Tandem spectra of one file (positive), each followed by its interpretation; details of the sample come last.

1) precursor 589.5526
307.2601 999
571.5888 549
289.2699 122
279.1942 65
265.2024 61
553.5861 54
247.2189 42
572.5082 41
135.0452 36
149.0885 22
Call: Composition C39H73O3+; not identified further. This scan alone may not settle the call. RT = 3187 s

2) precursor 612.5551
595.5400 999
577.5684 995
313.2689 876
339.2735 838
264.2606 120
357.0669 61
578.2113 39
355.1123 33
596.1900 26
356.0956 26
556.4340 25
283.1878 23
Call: Composition C37H74NO5+; not identified further. Some main peaks are unassigned, so the spectrum may be mixed. RT = 3189 s

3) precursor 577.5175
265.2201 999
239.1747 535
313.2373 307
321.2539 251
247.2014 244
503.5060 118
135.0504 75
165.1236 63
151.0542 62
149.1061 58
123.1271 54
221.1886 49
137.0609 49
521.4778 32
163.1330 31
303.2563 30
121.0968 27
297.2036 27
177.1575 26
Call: Tentative composition C37H69O4+. This scan alone may not settle the call. Some main peaks are unassigned, so the spectrum may be mixed. RT = 3195 s

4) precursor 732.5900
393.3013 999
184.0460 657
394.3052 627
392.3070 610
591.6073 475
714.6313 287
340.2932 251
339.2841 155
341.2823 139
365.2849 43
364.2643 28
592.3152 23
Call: Composition C41H83NO7P+; not identified further. Likely class: Glycerophospholipids. This scan alone may not settle the call. RT = 3200 s

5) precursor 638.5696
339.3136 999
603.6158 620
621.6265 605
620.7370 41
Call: Composition C39H76NO5+; not identified further. This scan alone may not settle the call. Some main peaks are unassigned, so the spectrum may be mixed. RT = 3201 s

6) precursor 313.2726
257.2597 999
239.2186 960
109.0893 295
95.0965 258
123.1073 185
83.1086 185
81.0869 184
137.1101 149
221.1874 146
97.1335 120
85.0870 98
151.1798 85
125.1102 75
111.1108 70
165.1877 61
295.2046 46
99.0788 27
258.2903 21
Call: Composition C19H37O3+; not identified further. This scan alone may not settle the call. Some main peaks are unassigned, so the spectrum may be mixed. RT = 3203 s

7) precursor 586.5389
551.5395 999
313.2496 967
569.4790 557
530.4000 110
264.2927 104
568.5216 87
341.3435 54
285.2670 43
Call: Tentative composition C35H72NO5+. This scan alone may not settle the call. Some main peaks are unassigned, so the spectrum may be mixed. RT = 3206 s

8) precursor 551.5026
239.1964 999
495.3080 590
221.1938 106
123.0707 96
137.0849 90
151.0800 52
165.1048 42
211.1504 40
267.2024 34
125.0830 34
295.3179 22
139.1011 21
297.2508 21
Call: Composition C35H67O4+; not identified further. This scan alone may not settle the call. RT = 3209 s

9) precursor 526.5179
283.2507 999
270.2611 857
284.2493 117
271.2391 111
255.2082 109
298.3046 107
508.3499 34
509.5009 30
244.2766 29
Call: Composition C33H68NO3+; not identified further. This scan alone may not settle the call. RT = 3214 s

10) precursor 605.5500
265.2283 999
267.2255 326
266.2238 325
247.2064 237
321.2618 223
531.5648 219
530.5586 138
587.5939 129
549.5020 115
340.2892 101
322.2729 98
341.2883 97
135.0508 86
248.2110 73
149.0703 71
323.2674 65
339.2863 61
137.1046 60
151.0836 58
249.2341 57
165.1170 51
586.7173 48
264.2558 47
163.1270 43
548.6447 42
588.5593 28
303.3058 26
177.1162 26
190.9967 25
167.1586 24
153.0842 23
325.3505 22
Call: Composition C39H73O4+; not identified further. This scan alone may not settle the call. RT = 3215 s

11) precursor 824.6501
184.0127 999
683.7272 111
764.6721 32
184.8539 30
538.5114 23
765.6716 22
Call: Tentative composition C48H91NO7P+. RT = 3218 s

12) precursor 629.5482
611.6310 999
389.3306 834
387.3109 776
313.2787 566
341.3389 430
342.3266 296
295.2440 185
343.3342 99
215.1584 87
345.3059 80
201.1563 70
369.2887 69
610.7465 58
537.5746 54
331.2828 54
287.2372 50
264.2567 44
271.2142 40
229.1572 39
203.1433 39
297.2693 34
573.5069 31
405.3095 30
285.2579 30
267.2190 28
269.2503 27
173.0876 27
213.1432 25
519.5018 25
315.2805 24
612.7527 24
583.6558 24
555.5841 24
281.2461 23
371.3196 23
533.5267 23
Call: Composition C41H73O4+; not identified further. This scan alone may not settle the call. Some main peaks are unassigned, so the spectrum may be mixed. RT = 3223 s

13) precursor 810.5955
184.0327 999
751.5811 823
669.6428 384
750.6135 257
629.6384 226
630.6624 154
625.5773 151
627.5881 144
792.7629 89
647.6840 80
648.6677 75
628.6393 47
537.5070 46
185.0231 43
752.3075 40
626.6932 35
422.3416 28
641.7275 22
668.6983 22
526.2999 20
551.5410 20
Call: Tentative composition C46H85NO8P+. This scan alone may not settle the call. RT = 3225 s

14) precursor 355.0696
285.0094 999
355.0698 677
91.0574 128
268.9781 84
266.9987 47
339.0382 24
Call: Likely siloxane background ion. RT = 3235 s

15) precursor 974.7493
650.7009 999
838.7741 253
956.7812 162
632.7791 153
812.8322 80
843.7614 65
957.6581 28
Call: Tentative composition C54H104NO13+. This scan alone may not settle the call. RT = 3237 s

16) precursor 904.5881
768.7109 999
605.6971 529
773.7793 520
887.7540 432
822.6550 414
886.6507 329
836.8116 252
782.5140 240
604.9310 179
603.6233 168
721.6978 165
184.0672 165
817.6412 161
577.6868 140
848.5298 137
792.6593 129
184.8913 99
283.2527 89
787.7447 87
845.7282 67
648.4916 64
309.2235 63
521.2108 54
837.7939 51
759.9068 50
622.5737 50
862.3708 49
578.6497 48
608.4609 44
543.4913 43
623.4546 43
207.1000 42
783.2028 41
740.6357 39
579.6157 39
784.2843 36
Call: Neutral losses: C4H8 to 848.5298. Fragment formulas: 848.5298 C43H79NO13P+, 782.5140 C39H77NO12P+, 623.4546 C36H63O8+, 622.5737 C39H76NO4+, 608.4609 C32H67NO7P+, 543.4913 C33H68O3P+. Tentative composition C47H87NO13P+. Some main peaks are unassigned, so the spectrum may be mixed. RT = 3241 s

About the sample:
Organism: Homo sapiens
Instrument: LTQ Orbitrap Velos
Preparation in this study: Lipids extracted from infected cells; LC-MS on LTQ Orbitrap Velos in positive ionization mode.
Strain: 2B4
Time: 36 h post-infection
Material: cells
Dose: MOI 5
Treatment: icSARS-CoV infection
Method: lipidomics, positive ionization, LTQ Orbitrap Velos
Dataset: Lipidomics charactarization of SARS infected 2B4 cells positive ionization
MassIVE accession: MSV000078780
